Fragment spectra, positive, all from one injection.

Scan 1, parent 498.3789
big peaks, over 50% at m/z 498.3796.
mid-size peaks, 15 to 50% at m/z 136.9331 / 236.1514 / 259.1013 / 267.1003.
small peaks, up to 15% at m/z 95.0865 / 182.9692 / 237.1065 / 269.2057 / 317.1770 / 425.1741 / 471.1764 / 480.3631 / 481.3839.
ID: Best ion formula, uncertain: C28H52NO6+. RT 7.5 min.

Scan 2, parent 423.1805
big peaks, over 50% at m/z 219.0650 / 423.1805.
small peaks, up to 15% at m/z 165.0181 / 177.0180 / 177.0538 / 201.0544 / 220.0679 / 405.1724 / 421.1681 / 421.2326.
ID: Ion C25H27O6+, likely [M+H]+ of C25H26O6; structure open. Confidence 0.79. RT 7.5 min.
Peak assignments: m/z 177.0180 C9H5O4+; m/z 177.0538 C10H9O3+; m/z 219.0650 C12H11O4+; m/z 423.1805 C25H27O6+ (precursor)

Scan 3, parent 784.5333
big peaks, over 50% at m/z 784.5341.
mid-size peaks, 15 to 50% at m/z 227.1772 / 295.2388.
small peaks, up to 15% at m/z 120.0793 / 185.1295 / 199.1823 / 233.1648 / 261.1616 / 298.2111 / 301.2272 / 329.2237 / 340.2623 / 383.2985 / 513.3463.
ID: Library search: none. Formula: undetermined. RT 7.5 min.

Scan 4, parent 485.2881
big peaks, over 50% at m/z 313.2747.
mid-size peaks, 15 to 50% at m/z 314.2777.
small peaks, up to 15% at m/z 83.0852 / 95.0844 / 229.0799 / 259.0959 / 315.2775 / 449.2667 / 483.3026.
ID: Probably LPG 16:0, C22H45O9P, as [M+H]+. A better scan would help confirm this. Confidence 0.70. RT 7.3 min.
Peak assignments: m/z 313.2747 C19H37O3+ (C3H9O6P lost)

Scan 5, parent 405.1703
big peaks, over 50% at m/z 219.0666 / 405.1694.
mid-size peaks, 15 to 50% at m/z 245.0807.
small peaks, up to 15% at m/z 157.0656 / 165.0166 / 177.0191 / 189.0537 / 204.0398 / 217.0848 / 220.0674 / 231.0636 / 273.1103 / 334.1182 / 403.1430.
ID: Best ion formula, uncertain: C25H25O5+. Another ion of the same compound would help confirm this. RT 7.2 min.

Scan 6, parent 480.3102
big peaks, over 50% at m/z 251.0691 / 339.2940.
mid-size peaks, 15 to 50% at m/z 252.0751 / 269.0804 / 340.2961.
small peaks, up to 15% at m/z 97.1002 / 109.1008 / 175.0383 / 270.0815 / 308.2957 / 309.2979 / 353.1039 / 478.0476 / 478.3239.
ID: Best ion formula, uncertain: C23H47NO7P+. RT 7.2 min.

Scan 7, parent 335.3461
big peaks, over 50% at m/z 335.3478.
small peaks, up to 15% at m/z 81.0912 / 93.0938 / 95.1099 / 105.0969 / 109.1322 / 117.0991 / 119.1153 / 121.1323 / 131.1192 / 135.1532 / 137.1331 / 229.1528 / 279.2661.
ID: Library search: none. Formula: undetermined. RT 7.4 min.

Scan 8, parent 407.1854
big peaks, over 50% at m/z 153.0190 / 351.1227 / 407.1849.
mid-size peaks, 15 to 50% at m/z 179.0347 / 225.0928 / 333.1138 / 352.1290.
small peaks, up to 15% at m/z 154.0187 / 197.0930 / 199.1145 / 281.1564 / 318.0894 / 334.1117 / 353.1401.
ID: Ion C25H27O5+, likely [M+H]+ of C25H26O5; structure open. Confidence 0.81. RT 7.6 min.
Peak assignments: m/z 153.0190 C7H5O4+; m/z 179.0347 C9H7O4+; m/z 318.0894 C20H14O4+•; m/z 333.1138 C21H17O4+ (C4H10O lost); m/z 351.1227 C21H19O5+ (C4H8 lost); m/z 353.1401 C21H21O5+ (C4H6 lost); m/z 407.1849 C25H27O5+ (precursor)
Candidates for C25H26O5 [M+H]+, with the chance of each: Sigmoidin E, CC(C)=CCc1cc(C2CC(=O)c3c(O)cc(O)cc3O2)cc2c1OC(C)(C)C=C2: 0.16; not listed: 0.84

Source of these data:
Organism: Citrus sinensis
MS platform: maXis 4G
Preparation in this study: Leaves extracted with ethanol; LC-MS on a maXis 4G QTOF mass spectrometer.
Material: leaf
Extract: ethanol
Method: maXis 4G LC-MS
Data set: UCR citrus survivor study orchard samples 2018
